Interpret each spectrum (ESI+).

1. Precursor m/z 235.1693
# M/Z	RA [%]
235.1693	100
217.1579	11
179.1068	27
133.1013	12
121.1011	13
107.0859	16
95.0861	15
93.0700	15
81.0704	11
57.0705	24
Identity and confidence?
C15H23O2+; most likely C15H22O2 as [M+H]+. No structure assigned. It comes off at 447 s.
Fragment ions: 235.1693 C15H23O2+ precursor; 179.1068 C11H15O2+; 133.1013 C10H13+; 121.1011 C9H13+; 107.0859 C8H11+; 95.0861 C7H11+; 93.0700 C7H9+; 81.0704 C6H9+; 57.0705 C4H9+

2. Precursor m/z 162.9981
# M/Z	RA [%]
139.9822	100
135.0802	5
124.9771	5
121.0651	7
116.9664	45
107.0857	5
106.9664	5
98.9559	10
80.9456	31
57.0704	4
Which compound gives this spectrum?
Likely inorganic or metal-containing ion. It comes off at 447 s.

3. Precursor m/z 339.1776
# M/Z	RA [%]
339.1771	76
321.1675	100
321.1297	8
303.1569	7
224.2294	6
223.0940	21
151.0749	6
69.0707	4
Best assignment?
Tentative composition C16H28NaO6+. It comes off at 448 s.
Fragment ions: 339.1771 C16H28NaO6+ precursor; 321.1675 C16H26NaO5+; 223.0940 C10H16NaO4+; 151.0749 C9H11O2+; 69.0707 C5H9+

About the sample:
Organism or sample type: Nostoc sp. PCC 7120
Acquired on: Q Exactive HF
Sample: material: culture supernatant (SPE); method: C18 reverse phase, positive ESI, Q Exactive HF; extract: solid-phase extraction of supernatant
Study: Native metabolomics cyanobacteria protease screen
